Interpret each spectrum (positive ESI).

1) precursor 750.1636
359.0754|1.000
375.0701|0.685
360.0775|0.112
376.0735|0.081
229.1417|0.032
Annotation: Formula candidates: C36H32NO17+, score 0.17. Retention time: 154 s.

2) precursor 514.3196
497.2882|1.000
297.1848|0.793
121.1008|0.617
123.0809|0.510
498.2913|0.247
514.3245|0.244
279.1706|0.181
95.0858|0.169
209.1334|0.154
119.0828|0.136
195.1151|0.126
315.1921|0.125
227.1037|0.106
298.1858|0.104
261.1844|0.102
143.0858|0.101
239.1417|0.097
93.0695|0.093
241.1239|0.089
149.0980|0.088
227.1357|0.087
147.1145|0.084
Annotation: By mass alone: 143.0858 C11H11+, 123.0809 C8H11O+, 95.0858 C7H11+, 93.0695 C7H9+. Retention time: 158 s.

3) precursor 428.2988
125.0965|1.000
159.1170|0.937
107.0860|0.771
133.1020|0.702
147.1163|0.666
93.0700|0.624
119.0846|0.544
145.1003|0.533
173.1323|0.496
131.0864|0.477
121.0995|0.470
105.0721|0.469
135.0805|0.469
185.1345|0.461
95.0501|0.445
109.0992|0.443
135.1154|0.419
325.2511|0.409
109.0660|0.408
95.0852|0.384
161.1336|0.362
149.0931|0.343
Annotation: Best ion formula, uncertain: C23H42NO6+. Retention time: 158 s.

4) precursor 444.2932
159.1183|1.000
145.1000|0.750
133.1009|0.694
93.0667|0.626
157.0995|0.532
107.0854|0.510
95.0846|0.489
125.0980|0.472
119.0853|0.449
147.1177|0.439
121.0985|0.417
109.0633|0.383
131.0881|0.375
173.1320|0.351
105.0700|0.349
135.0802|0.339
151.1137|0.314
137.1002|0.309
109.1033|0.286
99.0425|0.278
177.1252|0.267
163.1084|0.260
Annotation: By mass alone: 173.1320 C13H17+, 119.0853 C9H11+, 107.0854 C8H11+, 105.0700 C8H9+, 95.0846 C7H11+. Retention time: 159 s.

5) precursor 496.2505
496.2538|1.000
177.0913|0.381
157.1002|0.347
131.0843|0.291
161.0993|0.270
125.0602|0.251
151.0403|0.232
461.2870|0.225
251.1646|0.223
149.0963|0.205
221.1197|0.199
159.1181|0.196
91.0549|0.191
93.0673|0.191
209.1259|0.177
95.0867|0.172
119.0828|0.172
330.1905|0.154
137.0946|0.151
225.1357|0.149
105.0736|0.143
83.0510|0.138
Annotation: Best ion formula, uncertain: C25H38NO9+. Retention time: 161 s.
Assigned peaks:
91.0549 = C7H7+
125.0602 = C7H9O2+
131.0843 = C10H11+
149.0963 = C10H13O+
157.1002 = C12H13+
177.0913 = C11H13O2+
221.1197 = C16H15N+•
225.1357 = C12H19NO3+•
251.1646 = C15H23O3+
330.1905 = C16H28NO6+ loss of C9H10O3
496.2538 = precursor

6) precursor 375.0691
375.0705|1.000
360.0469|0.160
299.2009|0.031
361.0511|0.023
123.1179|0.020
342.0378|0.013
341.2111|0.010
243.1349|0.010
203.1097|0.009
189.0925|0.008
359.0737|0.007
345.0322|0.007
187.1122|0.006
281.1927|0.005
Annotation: Best ion formula, uncertain: C18H15O9+. Retention time: 164 s.
Assigned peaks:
360.0469 = C17H12O9+•
375.0705 = precursor

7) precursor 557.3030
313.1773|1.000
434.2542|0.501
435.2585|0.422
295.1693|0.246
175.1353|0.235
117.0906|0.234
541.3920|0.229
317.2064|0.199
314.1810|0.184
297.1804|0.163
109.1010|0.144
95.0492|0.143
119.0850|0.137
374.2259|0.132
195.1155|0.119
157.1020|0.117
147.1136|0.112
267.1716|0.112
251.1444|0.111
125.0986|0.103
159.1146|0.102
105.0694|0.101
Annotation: By mass alone: 119.0850 C9H11+, 109.1010 C8H13+, 105.0694 C8H9+, 95.0492 C6H7O+. Retention time: 168 s.

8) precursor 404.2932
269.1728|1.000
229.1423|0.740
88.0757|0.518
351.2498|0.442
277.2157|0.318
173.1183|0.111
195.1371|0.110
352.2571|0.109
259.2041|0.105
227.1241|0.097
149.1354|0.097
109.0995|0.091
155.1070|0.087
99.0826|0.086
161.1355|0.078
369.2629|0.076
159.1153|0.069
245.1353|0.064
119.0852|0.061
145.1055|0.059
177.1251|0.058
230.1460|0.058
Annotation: By mass alone: 155.1070 C9H15O2+, 119.0852 C9H11+, 88.0757 C4H10NO+. Retention time: 169 s.

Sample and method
Source given for the study: eudicotyledons
Acquired on: Maxis II q-TOF
Preparation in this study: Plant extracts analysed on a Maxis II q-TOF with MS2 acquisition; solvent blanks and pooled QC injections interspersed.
Study: Various plant parts
Repository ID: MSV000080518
